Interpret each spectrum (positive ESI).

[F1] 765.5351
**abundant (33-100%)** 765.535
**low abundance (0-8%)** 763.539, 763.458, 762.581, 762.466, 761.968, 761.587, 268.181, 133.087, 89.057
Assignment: Tentative composition C38H78NaO13+. This ion alone may not settle the call. Retention 6.8 min.

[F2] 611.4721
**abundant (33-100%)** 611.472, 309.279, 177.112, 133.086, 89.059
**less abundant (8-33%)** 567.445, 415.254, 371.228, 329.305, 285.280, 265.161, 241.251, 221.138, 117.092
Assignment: Tentatively CCCCCCCCCCCCCCOCCOCCOCCOCCOCCOCCOCCOCCOCCO or a related isomer (C32H66O10, [M+H]+). Likely class: Organooxygen compounds. (p = 0.69). Retention 7.1 min.
Structure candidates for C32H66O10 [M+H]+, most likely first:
- CCCCCCCCCCCCCCOCCOCCOCCOCCOCCOCCOCCOCCOCCO (0.69)
- something else (0.31)

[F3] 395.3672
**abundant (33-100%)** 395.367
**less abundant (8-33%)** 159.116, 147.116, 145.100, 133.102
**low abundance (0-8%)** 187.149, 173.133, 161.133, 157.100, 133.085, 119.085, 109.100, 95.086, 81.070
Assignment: Tentative composition C29H47+. This scan alone may not settle the call. Retention 7.0 min.

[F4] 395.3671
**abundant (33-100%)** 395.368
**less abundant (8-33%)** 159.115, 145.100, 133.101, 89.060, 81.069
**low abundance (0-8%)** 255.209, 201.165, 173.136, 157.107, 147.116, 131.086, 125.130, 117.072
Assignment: Tentative composition C29H47+. This scan alone may not settle the call. Retention 6.9 min.

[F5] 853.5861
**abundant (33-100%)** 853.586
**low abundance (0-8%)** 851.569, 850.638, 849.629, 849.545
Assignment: Tentative composition C42H86NaO15+. This ion alone may not settle the call. Retention 6.8 min.

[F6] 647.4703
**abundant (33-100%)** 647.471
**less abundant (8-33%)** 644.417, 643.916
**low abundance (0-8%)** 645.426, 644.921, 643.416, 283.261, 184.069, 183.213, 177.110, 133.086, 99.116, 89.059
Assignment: Small ions: 133.086 C6H13O3+, 89.059 C4H9O2+. Possible markers: 89.059 (polyethylene glycol unit). No confident formula. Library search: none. Retention 6.8 min.

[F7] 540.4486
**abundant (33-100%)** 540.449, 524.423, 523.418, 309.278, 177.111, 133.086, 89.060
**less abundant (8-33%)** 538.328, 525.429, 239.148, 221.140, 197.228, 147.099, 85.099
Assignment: Small ions: 133.086 C6H13O3+, 89.060 C4H9O2+. Possible markers: 133.086 (polyethylene glycol unit), 89.060 (polyethylene glycol unit). No confident formula. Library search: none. Retention 7.1 min.

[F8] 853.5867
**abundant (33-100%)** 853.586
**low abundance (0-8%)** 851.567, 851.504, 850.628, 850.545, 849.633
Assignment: Tentative composition C42H86NaO15+. This ion alone may not settle the call. Retention 6.8 min.

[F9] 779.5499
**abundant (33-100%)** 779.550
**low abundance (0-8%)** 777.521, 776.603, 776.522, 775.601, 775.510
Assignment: Tentative composition C39H80NaO13+. This ion alone may not settle the call. Retention 7.1 min.

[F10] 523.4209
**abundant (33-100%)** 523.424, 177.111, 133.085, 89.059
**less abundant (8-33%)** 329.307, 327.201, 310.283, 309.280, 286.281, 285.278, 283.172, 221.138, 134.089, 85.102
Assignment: Small ions: 89.059 C4H9O2+. Possible markers: 89.059 (polyethylene glycol unit). No confident formula. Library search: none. Retention 7.1 min.

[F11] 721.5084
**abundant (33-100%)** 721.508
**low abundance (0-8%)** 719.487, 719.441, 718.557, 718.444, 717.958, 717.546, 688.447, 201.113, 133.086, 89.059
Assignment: Tentative composition C36H74NaO12+. This ion alone may not settle the call. Retention 6.8 min.

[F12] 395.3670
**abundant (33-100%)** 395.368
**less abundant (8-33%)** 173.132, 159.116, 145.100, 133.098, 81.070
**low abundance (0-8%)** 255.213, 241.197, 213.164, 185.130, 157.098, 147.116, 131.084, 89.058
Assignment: Tentative composition C29H47+. This scan alone may not settle the call. (p = 0.79). Retention 7.0 min.
Structure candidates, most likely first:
- Ikshusterol, CCC(CCC(C)C1CCC2C3C(O)C=C4CC(O)CCC4(C)C3CCC12C)C(C)C as [M+H-2H2O]+ (0.22)
- CCC(C=CC(C)C1CCC2C3C=CC45CC4CCC5(C)C3CCC12C)C(C)C as [M+H]+ (0.06)
- CCC(CCC(C)C1CCC2C3C=CC4=CC=CCC4(C)C3CCC12C)C(C)C as [M+H]+ (0.04)
- something else (0.68)

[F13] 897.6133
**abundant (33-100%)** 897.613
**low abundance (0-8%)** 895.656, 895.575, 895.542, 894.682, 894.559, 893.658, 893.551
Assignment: Tentative composition C44H90NaO16+. This ion alone may not settle the call. Retention 6.8 min.

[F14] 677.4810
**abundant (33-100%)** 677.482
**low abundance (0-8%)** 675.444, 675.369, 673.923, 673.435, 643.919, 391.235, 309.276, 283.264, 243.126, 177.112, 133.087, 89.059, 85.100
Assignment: The ion is C34H70NaO11+. This ion alone may not settle the call. Retention 6.9 min.

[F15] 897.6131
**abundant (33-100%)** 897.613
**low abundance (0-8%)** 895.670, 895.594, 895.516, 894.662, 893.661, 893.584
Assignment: Tentative composition C44H90NaO16+. This ion alone may not settle the call. Retention 6.8 min.

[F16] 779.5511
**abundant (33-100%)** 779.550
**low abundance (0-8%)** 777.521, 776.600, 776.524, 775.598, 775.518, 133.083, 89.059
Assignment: Tentative composition C39H80NaO13+. This ion alone may not settle the call. Retention 7.1 min.

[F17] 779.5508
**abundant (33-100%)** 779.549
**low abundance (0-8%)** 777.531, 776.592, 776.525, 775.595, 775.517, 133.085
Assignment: Tentative composition C39H80NaO13+. This ion alone may not settle the call. Retention 7.1 min.

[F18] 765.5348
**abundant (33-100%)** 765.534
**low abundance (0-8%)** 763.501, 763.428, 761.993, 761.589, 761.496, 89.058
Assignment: Tentative composition C38H78NaO13+. This ion alone may not settle the call. Retention 6.9 min.

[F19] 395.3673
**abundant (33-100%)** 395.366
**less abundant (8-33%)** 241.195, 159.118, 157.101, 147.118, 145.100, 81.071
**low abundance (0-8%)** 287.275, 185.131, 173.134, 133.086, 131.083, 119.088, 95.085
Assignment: The ion is C29H47+. This scan alone may not settle the call. Retention 6.9 min.

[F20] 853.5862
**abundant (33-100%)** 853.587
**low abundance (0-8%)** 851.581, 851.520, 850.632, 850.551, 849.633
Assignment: Tentative composition C42H86NaO15+. This ion alone may not settle the call. Retention 6.8 min.

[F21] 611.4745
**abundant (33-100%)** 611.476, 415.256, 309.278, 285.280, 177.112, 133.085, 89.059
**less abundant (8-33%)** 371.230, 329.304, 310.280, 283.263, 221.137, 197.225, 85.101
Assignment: Small ions: 89.059 C4H9O2+, 85.101 C6H13+. Possible markers: 89.059 (polyethylene glycol unit). No confident formula. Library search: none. Retention 7.1 min.

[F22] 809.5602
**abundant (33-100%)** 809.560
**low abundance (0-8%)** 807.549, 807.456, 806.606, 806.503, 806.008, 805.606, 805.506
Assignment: Tentative composition C43H83KN2O7P+. This ion alone may not settle the call. Retention 6.8 min.

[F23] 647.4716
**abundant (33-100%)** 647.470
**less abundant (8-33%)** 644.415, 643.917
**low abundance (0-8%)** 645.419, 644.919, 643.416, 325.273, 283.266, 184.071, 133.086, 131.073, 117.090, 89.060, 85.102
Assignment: Small ions: 133.086 C6H13O3+, 89.060 C4H9O2+, 85.102 C6H13+. No confident formula. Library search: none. Retention 6.8 min.

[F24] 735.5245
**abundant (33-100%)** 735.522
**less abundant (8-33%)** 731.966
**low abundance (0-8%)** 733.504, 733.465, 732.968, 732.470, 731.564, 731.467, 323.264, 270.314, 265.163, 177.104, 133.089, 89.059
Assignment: Tentative composition C37H76NaO12+. This ion alone may not settle the call. Retention 6.8 min.

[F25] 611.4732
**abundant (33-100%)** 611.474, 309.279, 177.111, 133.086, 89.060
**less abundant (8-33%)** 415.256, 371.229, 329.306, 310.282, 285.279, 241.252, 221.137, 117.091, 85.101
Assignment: Tentatively CCCCCCCCCCCCCCOCCOCCOCCOCCOCCOCCOCCOCCOCCO or a related isomer (C32H66O10, [M+H]+). Likely class: Organooxygen compounds. (p = 0.69). Retention 7.1 min.
Structure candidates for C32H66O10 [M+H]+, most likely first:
- CCCCCCCCCCCCCCOCCOCCOCCOCCOCCOCCOCCOCCOCCO (0.69)
- something else (0.31)

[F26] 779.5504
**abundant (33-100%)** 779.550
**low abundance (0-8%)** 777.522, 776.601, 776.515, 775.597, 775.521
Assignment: Tentative composition C39H80NaO13+. This ion alone may not settle the call. Retention 7.1 min.

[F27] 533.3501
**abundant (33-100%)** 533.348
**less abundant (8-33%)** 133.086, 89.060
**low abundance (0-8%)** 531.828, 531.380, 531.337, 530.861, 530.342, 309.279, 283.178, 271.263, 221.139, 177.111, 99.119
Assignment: Small ions: 133.086 C6H13O3+, 89.060 C4H9O2+. Possible markers: 133.086 (polyethylene glycol unit), 89.060 (polyethylene glycol unit). No confident formula. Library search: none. Retention 6.9 min.

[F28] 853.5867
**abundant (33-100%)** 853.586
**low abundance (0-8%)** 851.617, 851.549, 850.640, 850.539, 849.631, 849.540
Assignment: Tentative composition C42H86NaO15+. This ion alone may not settle the call. Retention 6.8 min.

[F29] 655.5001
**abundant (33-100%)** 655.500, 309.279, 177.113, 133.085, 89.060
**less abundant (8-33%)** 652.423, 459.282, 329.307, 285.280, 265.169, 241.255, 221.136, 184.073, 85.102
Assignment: Ion C34H71O11+, likely [M+H]+ of C34H70O11; structure open. This scan alone may not settle the call. (p = 0.74). Retention 7.0 min.
Structure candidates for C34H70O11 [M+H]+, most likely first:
- CCCCCCCCCCCCCCOCCOCCOCCOCCOCCOCCOCCOCCOCCOCCO (0.28)
- something else (0.72)
